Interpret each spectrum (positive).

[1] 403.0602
peaks = [(299.011, 4, "C16H8ClO4+"), (300.990, 4), (301.998, 4), (313.026, 11, "C17H10ClO4+ (loss of C3H6O3)"), (316.010, 3), (317.021, 10, "C16H10ClO5+ (loss of C4H6O2)"), (327.006, 19, "C17H8ClO5+ (loss of C3H8O2)"), (328.987, 7), (329.992, 18), (330.997, 5), (331.037, 8, "C17H12ClO5+ (loss of C3H4O2)"), (342.029, 15), (343.034, 3), (344.009, 12), (345.015, 23, "C17H10ClO6+ (loss of C3H6O)"), (346.017, 5), (355.001, 13), (356.008, 3), (357.987, 7), (359.032, 41, "C18H12ClO6+ (loss of C2H4O)"), (360.036, 14), (370.024, 5), (373.010, 32, "C18H10ClO7+ (loss of C2H6)"), (374.013, 5), (375.009, 3), (388.034, 28), (389.036, 4), (403.058, 100, "C20H16ClO7+ (precursor)")]
Annotation?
Likely formula C20H15ClO7 ([M+H]+, ion C20H16ClO7+). tR 213 s.
Candidates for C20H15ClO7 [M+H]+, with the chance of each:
6-methoxyl austocystin A, COc1cc2oc3cc4c(c(OC)c3c(=O)c2c(OC)c1Cl)C1C=COC1O4 (25%)
COc1c2c(c(OC)c3c(=O)c4c(OC)c(Cl)ccc4oc13)C1C=COC1O2 (14%)
none of these (61%)

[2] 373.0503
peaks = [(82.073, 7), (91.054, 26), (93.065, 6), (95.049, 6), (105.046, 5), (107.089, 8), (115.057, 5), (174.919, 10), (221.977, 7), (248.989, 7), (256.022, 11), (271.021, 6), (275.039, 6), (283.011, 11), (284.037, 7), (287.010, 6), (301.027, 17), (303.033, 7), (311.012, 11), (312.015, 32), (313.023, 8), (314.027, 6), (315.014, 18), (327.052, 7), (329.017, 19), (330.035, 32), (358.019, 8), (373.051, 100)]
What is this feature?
Likely COc1c(Cl)ccc2oc3cc4c(c(OC)c3c(=O)c12)C1C=COC1O4 (C19H13ClO6, [M+H]+). tR 221 s.

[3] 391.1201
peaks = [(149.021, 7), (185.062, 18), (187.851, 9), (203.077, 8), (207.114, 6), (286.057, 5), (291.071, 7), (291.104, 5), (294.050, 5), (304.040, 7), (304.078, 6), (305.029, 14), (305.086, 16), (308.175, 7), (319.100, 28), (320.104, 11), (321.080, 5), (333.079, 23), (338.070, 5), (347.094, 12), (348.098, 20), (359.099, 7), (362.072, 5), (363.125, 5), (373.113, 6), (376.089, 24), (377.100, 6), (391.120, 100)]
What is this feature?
Tentative composition C23H19O6+. This scan alone may not settle the call. tR 242 s.

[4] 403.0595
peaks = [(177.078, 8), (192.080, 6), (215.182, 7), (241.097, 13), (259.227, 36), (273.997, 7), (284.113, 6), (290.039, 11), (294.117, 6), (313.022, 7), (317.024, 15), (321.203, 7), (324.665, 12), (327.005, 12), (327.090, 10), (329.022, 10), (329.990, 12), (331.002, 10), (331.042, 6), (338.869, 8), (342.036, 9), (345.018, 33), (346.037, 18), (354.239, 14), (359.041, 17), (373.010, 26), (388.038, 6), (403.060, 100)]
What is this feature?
Tentative composition C20H16ClO7+. This scan alone may not settle the call. tR 218 s.

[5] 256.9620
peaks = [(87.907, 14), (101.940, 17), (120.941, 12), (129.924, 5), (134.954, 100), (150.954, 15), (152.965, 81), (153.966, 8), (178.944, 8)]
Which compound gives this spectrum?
Reads as inorganic or metal-containing ion. tR 482 s.

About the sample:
MS platform: Maxis II HD Bruker q-TOF
This injection: run type: standard; material: 8-hydroxy-3-methyl-1-oxo-3,4-dihydroisochromene-5-carboxylic acid
Title: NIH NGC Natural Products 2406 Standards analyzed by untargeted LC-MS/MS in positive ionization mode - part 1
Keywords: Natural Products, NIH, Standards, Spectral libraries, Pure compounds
